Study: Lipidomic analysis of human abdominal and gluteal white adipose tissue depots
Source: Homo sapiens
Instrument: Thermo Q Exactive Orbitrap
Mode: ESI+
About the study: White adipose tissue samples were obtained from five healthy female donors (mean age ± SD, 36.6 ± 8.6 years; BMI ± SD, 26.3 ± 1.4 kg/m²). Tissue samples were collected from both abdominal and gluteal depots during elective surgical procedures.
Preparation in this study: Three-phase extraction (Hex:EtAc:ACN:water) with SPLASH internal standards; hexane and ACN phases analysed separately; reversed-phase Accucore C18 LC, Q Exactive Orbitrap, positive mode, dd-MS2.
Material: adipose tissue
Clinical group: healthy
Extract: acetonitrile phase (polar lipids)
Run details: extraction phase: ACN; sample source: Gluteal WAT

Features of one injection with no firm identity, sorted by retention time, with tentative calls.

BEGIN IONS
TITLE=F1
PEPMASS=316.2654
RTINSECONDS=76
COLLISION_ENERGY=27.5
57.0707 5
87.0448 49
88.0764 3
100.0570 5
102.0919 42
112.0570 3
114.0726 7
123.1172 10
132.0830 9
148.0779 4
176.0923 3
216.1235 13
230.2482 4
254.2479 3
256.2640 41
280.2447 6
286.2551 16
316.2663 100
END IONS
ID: Neutral losses: CH2O to 286.2551. Small ions: 123.1172 C9H15+, 102.0919 C5H12NO+, 88.0764 C4H10NO+, 87.0448 C4H7O2+. No confident formula. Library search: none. The spectrum may be mixed.

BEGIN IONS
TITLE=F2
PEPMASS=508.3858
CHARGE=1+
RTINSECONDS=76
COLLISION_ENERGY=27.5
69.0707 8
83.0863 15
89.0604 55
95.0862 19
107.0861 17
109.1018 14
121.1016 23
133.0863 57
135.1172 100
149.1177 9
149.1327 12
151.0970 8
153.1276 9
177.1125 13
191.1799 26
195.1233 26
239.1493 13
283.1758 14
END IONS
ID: C26H54NO8+; most likely C26H50O8 as [M+NH4]+. No structure assigned. (p = 0.78).
Peaks: 69.0707 C5H9+ | 83.0863 C6H11+ | 89.0604 C4H9O2+ | 95.0862 C7H11+ | 107.0861 C8H11+ | 109.1018 C8H13+ | 121.1016 C9H13+ | 133.0863 C6H13O3+ | 135.1172 C10H15+ | 149.1177 C7H17O3+ | 149.1327 C11H17+ | 151.0970 C6H15O4+ | 153.1276 C10H17O+ | 177.1125 C8H17O4+ | 191.1799 C14H23+ | 195.1233 C8H19O5+ | 239.1493 C10H23O6+ | 283.1758 C12H27O7+

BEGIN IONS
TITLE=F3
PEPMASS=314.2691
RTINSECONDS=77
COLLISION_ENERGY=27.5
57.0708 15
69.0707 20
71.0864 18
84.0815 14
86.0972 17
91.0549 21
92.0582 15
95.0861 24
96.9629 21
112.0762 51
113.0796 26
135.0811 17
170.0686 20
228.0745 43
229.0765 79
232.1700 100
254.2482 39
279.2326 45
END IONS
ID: Best ion formula, uncertain: C18H36NO3+. This scan alone may not settle the call. (p = 0.84).
Peaks: 57.0708 C4H9+ | 69.0707 C5H9+ | 71.0864 C5H11+ | 84.0815 C5H10N+ | 86.0972 C5H12N+ | 91.0549 C7H7+ | 95.0861 C7H11+ | 112.0762 C6H10NO+ | 135.0811 C9H11O+ | 254.2482 C16H32NO+ (C2H4O2 lost) | 279.2326 C18H31O2+ (H2O + NH3 lost)

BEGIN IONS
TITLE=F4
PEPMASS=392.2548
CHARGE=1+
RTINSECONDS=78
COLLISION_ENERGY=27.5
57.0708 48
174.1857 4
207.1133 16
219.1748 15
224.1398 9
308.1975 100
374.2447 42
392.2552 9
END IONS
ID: C21H34N3O4+; most likely C21H33N3O4 as [M+H]+. No structure assigned. (p = 0.75).
Chance of each structure for C21H33N3O4 [M+H]+: CC(C)(C)C(=O)Nc1cc(NC(=O)C(C)(C)C)c(O)c(NC(=O)C(C)(C)C)c1 (in silico) (0.19) | something else (0.81)
Peaks: 57.0708 C4H9+ | 174.1857 C10H24NO+ | 207.1133 C11H15N2O2+ | 219.1748 C15H23O+ | 224.1398 C11H18N3O2+ | 308.1975 C16H26N3O3+ (C5H8O lost) | 374.2447 C21H32N3O3+ (H2O lost) | 392.2552 C21H34N3O4+ precursor

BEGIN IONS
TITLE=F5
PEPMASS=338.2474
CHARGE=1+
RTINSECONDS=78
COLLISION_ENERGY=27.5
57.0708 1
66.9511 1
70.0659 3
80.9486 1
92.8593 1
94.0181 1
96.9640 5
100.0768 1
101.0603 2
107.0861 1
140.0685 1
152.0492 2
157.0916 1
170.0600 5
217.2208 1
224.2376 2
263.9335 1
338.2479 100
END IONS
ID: Small ions: 107.0861 C8H11+, 101.0603 C5H9O2+, 70.0659 C4H8N+. Commonly read as 70.0659 (proline immonium), though other structures fit. No confident formula. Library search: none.

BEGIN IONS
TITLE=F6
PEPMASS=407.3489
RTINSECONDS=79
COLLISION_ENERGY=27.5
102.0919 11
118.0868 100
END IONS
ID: Formula candidates: C21H47N2O5+ (78% of fragment height). Assuming C21H47N2O5+: fragments: 118.0868 C5H12NO2+, 102.0919 C5H12NO+. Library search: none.

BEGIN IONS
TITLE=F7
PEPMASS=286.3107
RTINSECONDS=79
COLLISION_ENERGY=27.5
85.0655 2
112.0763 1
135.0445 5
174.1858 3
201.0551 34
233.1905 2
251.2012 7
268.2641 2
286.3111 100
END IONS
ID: Best ion formula, uncertain: C18H40NO+. The call may need more than this one scan. The spectrum may be mixed.

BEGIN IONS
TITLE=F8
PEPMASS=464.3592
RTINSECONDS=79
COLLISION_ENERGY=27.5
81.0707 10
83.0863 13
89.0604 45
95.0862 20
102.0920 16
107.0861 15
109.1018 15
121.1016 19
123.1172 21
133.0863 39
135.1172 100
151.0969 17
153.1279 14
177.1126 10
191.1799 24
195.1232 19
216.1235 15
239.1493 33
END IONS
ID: Best ion formula, uncertain: C24H50NO7+. The call may need more than this one scan. (p = 0.81).
Chance of each structure for C24H46O7 [M+NH4]+: Tetraethylene glycol di(2-ethylhexanoate), CCCCC(CC)C(=O)OCCOCCOCCOCCOC(=O)C(CC)CCCC (0.48) | 2-[2-[2-(2-octanoyloxyethoxy)ethoxy]ethoxy]ethyl octanoate, CCCCCCCC(=O)OCCOCCOCCOCCOC(=O)CCCCCCC (0.03) | something else (0.49)
Peaks: 81.0707 C6H9+ | 83.0863 C6H11+ | 95.0862 C7H11+ | 107.0861 C8H11+ | 109.1018 C8H13+ | 121.1016 C9H13+ | 123.1172 C9H15+ | 135.1172 C10H15+ | 151.0969 C6H15O4+ | 153.1279 C10H17O+ | 191.1799 C14H23+ | 195.1232 C8H19O5+ | 216.1235 C10H18NO4+ | 239.1493 C10H23O6+

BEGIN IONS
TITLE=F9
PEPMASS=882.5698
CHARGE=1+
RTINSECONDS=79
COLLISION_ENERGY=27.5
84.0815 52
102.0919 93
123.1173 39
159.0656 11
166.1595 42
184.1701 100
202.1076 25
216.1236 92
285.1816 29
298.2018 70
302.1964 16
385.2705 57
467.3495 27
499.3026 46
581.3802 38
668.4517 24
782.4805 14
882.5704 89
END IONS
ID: Small ions: 166.1595 C11H20N+, 123.1173 C9H15+, 102.0919 C5H12NO+, 84.0815 C5H10N+. Commonly read as 84.0815 (lysine or pipecolate immonium), though other structures fit. No confident formula. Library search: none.

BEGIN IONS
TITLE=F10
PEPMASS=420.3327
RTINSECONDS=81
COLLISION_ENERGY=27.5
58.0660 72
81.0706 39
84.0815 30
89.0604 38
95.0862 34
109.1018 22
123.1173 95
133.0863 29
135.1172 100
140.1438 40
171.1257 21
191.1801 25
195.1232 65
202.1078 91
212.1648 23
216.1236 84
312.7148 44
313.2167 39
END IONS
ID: Formula candidates: C22H46NO6+ (84% of fragment height). Assuming C22H46NO6+: fragments: 216.1236 C10H18NO4+, 212.1648 C12H22NO2+, 202.1078 C9H16NO4+, 195.1232 C8H19O5+, 191.1801 C14H23+, 135.1172 C10H15+, 123.1173 C9H15+, 109.1018 C8H13+, 95.0862 C7H11+, 81.0706 C6H9+. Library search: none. The spectrum may be mixed.

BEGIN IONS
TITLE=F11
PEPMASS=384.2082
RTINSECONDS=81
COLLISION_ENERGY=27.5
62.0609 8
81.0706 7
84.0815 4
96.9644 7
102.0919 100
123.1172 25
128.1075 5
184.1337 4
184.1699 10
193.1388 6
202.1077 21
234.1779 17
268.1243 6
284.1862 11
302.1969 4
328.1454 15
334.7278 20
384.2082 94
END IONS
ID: The ion is C18H32NaO7+. What was isolated is the M+1 isotope of that ion.

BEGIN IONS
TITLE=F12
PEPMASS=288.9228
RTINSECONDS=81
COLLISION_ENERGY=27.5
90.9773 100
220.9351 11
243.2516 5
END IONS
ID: Likely inorganic or metal-containing ion. (p = 0.80) The spectrum may be mixed.

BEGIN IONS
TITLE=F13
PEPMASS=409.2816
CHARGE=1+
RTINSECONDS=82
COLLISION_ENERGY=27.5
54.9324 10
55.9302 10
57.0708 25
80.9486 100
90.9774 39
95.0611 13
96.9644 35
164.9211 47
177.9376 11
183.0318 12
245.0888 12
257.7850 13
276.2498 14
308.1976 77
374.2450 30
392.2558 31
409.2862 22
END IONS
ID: Best ion formula, uncertain: C21H37N4O4+. Another ion of the same compound would help confirm this. Some main peaks are unassigned, so the spectrum may be mixed.

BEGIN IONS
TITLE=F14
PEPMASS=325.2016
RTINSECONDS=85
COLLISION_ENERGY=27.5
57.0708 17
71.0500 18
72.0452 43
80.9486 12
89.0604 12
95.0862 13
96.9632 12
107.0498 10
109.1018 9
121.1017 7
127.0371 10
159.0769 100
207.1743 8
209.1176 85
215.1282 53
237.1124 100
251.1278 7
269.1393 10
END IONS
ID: C18H29O5+; most likely C18H28O5 as [M+H]+. No structure assigned. This scan alone may not settle the call. (p = 0.78).
Peaks: 57.0708 C4H9+ | 71.0500 C4H7O+ | 95.0862 C7H11+ | 107.0498 C7H7O+ | 109.1018 C8H13+ | 121.1017 C9H13+ | 207.1743 C14H23O+ | 209.1176 C12H17O3+ | 215.1282 C11H19O4+ | 237.1124 C13H17O4+ (C5H12O lost) | 251.1278 C14H19O4+ (C4H10O lost) | 269.1393 C14H21O5+ (C4H8 lost)

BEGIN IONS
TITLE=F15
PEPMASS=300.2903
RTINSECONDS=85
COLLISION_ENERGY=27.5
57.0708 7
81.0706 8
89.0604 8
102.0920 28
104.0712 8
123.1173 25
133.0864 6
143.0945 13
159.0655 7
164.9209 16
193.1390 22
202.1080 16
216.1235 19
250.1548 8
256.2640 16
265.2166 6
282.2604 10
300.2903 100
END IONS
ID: The ion is C18H38NO2+. The spectrum may be mixed.
